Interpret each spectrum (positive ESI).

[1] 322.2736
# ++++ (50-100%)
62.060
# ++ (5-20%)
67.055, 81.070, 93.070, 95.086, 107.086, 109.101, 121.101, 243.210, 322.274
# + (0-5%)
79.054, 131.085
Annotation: Fragments: 121.101 C9H13+, 107.086 C8H11+, 95.086 C7H11+, 81.070 C6H9+, 67.055 C5H7+, 62.060 C2H8NO+. A weak lead: NAE 18:3, C20H35NO2, [M+H]+. Retention 331 s.

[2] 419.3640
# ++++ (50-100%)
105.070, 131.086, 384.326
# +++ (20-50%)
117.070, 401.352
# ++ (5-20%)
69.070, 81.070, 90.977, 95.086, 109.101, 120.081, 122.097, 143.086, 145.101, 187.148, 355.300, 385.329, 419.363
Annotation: Assigned ions: 384.326 C26H42NO+, 105.070 C8H9+. Likely formula C26H46N2O2 ([M+H]+, ion C26H47N2O2+). Retention 331 s.

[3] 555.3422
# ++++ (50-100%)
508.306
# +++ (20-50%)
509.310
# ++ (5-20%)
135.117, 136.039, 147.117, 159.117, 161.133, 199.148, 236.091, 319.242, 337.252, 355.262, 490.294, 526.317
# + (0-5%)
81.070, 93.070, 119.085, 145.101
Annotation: Tentative formulas, best first: C32H47N2O6+ (score 0.42, explains 92%). Low-mass fragments fit 161.133 C12H17+, 159.117 C12H15+, 147.117 C11H15+, 135.117 C10H15+. Retention 332 s.

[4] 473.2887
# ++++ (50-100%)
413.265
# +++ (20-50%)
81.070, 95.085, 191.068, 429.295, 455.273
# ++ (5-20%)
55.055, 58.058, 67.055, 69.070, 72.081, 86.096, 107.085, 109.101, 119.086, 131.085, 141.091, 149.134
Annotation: Low-mass fragments fit 131.085 C10H11+, 95.085 C7H11+, 81.070 C6H9+, 67.055 C5H7+, 55.055 C4H7+. Retention 333 s.

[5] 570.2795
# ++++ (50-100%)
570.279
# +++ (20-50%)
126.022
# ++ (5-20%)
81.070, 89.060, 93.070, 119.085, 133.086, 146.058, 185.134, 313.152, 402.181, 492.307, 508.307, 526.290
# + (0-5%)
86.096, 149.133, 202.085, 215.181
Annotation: Mass differences fit CO2 to 526.290. Low-mass fragments fit 149.133 C11H17+, 119.085 C9H11+, 93.070 C7H9+, 89.060 C4H9O2+, 81.070 C6H9+. Possible markers: 89.060 (polyethylene glycol unit). Retention 333 s.

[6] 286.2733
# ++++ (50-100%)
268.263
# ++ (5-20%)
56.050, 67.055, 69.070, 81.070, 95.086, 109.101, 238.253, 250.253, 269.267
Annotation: Main product ions: 268.263 C17H34NO+, 250.253 C17H32N+, 238.253 C16H32N+. Likely formula C17H35NO2 ([M+H]+, ion C17H36NO2+). Class: Organooxygen compounds. Retention 334 s.

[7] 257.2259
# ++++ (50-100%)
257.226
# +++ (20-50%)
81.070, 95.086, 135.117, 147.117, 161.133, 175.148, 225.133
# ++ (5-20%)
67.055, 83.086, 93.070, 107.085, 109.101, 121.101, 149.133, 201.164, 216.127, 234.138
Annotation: Fragments: 161.133 C12H17+, 95.086 C7H11+. Composition C19H29+; not identified further. Retention 337 s.
Possible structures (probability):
0.17 Androstane-3,17-diol, CC12CCC3C(CCC4CC(O)CCC43C)C1CCC2O as [M+H-2H2O]+
0.09 CC12CCCC1C1CC=C3CC(O)CCC3(C)C1CC2 as [M+H-H2O]+
0.09 CC12CCCC=C1CCC1C2CCC2(C)C(O)CCC12 as [M+H-H2O]+
0.65 none of these

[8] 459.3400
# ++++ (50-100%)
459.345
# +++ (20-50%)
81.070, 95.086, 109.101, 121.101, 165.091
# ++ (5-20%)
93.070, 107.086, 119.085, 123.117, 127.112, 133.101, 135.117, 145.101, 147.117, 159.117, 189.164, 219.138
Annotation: Low-mass fragments fit 121.101 C9H13+, 109.101 C8H13+, 107.086 C8H11+, 95.086 C7H11+, 81.070 C6H9+. Retention 337 s.

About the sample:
Organism: Homo sapiens
Acquired on: Q Exactive
Preparation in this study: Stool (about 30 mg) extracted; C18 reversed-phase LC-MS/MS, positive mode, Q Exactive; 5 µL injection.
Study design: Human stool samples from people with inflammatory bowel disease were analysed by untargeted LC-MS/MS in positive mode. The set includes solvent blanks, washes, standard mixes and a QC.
This injection: clinical group: inflammatory bowel disease; method: C18 reversed-phase, positive mode, Q Exactive; material: feces
Title: SEED - Hyperbaric
Tags: stool
